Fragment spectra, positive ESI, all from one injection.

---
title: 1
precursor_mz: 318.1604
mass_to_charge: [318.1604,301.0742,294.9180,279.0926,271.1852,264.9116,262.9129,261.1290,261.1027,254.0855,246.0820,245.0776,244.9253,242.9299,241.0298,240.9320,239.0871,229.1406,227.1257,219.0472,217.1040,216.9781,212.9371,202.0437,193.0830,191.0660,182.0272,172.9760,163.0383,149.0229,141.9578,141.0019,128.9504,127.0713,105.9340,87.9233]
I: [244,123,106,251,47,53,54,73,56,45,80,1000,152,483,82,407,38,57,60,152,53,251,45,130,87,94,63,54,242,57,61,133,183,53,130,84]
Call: Ion formula probably C17H21FN3O2+. This scan alone may not settle the call. Much of the strong signal is not assigned to this ion.

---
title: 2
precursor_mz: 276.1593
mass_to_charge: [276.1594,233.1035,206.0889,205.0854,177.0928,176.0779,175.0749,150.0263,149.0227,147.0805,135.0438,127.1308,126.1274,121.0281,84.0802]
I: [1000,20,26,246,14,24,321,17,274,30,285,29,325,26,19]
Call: [M+H]+ of C16H21NO3; a weak lead is Methylenedioxypyrovalerone, CCCC(C(=O)c1ccc2c(c1)OCO2)N1CCCC1 or something close to it. (p = 0.52).
Ranked candidates for C16H21NO3 [M+H]+: 41% Methylenedioxypyrovalerone, CCCC(C(=O)c1ccc2c(c1)OCO2)N1CCCC1; 59% none of these
Peak assignments: m/z 276.1594 precursor; m/z 205.0854 C12H13O3+ loss of C4H9N; m/z 175.0749 C11H11O2+; m/z 149.0227 C8H5O3+; m/z 147.0805 C10H11O+; m/z 135.0438 C8H7O2+; m/z 126.1274 C8H16N+; m/z 121.0281 C7H5O2+; m/z 84.0802 C5H10N+

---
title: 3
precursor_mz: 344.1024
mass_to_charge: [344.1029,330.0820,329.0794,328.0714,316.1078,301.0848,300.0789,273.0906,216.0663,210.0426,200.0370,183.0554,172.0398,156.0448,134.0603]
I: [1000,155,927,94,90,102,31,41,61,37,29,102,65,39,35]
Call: Candidate ion formulas, none certain: C20H14N3O3+ 0.40. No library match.

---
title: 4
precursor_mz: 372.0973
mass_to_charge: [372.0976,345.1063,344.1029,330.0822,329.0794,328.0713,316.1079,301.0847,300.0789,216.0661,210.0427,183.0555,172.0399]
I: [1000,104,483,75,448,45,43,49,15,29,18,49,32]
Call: C21H14N3O4+; most likely C21H13N3O4 as [M+H]+. No structure assigned.

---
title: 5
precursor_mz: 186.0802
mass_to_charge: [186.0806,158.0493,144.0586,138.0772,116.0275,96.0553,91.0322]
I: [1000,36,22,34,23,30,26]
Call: Tentatively 2-N-ethyl-6-methylsulfanyl-1,3,5-triazine-2,4-diamine, CCNc1nc(N)nc(SC)n1 (C6H11N5S, [M+H]+). Likely class: Triazines. (p = 0.64).
Ranked candidates for C6H11N5S [M+H]+: 64% 2-N-ethyl-6-methylsulfanyl-1,3,5-triazine-2,4-diamine, CCNc1nc(N)nc(SC)n1; 36% none of these
Peak assignments: m/z 186.0806 precursor; m/z 144.0586 C5H10N3S+ loss of CH2N2; m/z 138.0772 C5H8N5+ loss of CH4S; m/z 116.0275 C3H6N3S+ loss of C3H6N2; m/z 96.0553 C4H6N3+ loss of C2H6N2S; m/z 91.0322 C2H7N2S+ loss of C4H5N3

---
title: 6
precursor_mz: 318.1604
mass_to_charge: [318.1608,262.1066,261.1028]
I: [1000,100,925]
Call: C17H21FN3O2+; most likely C17H20FN3O2 as [M+H]+. No structure assigned. Likely class: Quinolines and derivatives. (p = 0.85).
Ranked candidates for C17H20FN3O2 [M+H]+: 46% CC1COc2c(N3CCN(C)CC3)c(F)cc3c(=O)ccn1c23; 54% none of these
Peak assignments: m/z 318.1608 precursor; m/z 261.1028 C14H14FN2O2+ loss of C3H7N

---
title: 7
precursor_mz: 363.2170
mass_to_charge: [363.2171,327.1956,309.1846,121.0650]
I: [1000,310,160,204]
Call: [M+H]+ of C21H30O5; probably Hydrocortisone, CC12CCC(=O)C=C1CCC1C2C(O)CC2(C)C1CCC2(O)C(=O)CO or a near isomer. Likely class: Steroids and steroid derivatives. (p = 0.72).
Ranked candidates for C21H30O5 [M+H]+: 11% 18-hydroxycorticosterone, CC12CCC(=O)C=C1CCC1C2C(O)CC2(CO)C(C(=O)CO)CCC12; 10% Hydrocortisone, CC12CCC(=O)C=C1CCC1C2C(O)CC2(C)C1CCC2(O)C(=O)CO; 79% none of these
Peak assignments: m/z 363.2171 precursor; m/z 327.1956 C21H27O3+ loss of 2 H2O; m/z 309.1846 C21H25O2+ loss of 3 H2O; m/z 121.0650 C8H9O+

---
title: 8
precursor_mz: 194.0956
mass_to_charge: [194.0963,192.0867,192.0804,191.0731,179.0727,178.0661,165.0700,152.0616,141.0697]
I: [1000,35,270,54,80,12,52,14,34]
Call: Ion formula C14H12N+; adduct and structure open.

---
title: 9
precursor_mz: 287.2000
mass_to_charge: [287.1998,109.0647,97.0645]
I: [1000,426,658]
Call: Tentatively 4-Androstene-3,17-dione, CC12CCC3C(CCC4=CC(=O)CCC43C)C1CCC2=O (C19H26O2, [M+H]+). (p = 0.62).
Ranked candidates for C19H26O2 [M+H]+: 62% 4-Androstene-3,17-dione, CC12CCC3C(CCC4=CC(=O)CCC43C)C1CCC2=O; 4% CC1C(=O)CCC2C1CC1C2CCC2=CC(=O)CCC21C; 34% none of these
Peak assignments: m/z 287.1998 precursor; m/z 109.0647 C7H9O+; m/z 97.0645 C6H9O+

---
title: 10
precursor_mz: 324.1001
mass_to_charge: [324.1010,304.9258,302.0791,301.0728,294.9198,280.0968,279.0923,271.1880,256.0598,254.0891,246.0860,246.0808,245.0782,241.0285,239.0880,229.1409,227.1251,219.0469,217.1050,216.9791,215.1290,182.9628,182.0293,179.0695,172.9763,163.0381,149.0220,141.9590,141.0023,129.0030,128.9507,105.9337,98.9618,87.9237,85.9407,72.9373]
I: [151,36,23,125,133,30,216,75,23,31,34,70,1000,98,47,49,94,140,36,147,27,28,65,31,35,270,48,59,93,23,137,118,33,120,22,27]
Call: Candidate ion formulas, none certain: C14H18N3O4S+ 0.17. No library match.

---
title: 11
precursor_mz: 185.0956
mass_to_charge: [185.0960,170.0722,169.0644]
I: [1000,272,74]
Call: Ion formula probably C13H13O+. Possibly formed in the source. (p = 0.87).
Peak assignments: m/z 185.0960 precursor; m/z 170.0722 C12H10O+•; m/z 169.0644 C12H9O+ loss of CH4

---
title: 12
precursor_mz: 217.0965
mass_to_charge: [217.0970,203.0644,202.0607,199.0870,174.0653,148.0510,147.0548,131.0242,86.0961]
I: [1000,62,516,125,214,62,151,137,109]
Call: Ion formula probably C12H13N2O2+.

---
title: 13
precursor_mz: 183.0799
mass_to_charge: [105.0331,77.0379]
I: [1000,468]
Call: Likely Benzophenone, O=C(c1ccccc1)c1ccccc1 (C13H10O, [M+H]+). Likely class: Benzene and substituted derivatives. (p = 0.86).
Ranked candidates for C13H10O [M+H]+: 86% Benzophenone, O=C(c1ccccc1)c1ccccc1; 14% none of these
Peak assignments: m/z 105.0331 C7H5O+ benzoyl; m/z 77.0379 C6H5+ phenyl

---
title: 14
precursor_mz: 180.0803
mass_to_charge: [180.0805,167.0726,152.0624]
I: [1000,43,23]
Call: Ion formula C13H10N+; adduct and structure open. Possibly formed in the source. (p = 0.90).
Peak assignments: m/z 180.0805 precursor; m/z 167.0726 C12H9N+•; m/z 152.0624 C12H8+•

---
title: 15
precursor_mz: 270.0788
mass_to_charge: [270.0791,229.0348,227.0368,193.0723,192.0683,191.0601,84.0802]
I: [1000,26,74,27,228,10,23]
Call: Candidate ion formulas, none certain: C12H16NO4S+ 0.79. Top candidate: [M+H]+ of C12H15NO4S. If C12H16NO4S+: main product ions: 227.0368 C10H11O4S+, 84.0802 C5H10N+. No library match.

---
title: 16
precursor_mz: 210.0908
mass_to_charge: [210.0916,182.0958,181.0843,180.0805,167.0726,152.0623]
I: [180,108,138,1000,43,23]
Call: C14H12NO+; most likely C14H11NO as [M+H]+. No structure assigned. (p = 0.89).
Ranked candidates for C14H11NO [M+H]+: 13% 9,10-dihydroacridine-9-carbaldehyde, O=CC1c2ccccc2Nc2ccccc21; 3% 6,11-dihydrobenzo[b][1]benzazepin-5-one, O=C1Cc2ccccc2Nc2ccccc21; 84% none of these
Peak assignments: m/z 210.0916 precursor; m/z 182.0958 C13H12N+ loss of CO; m/z 180.0805 C13H10N+ loss of CH2O
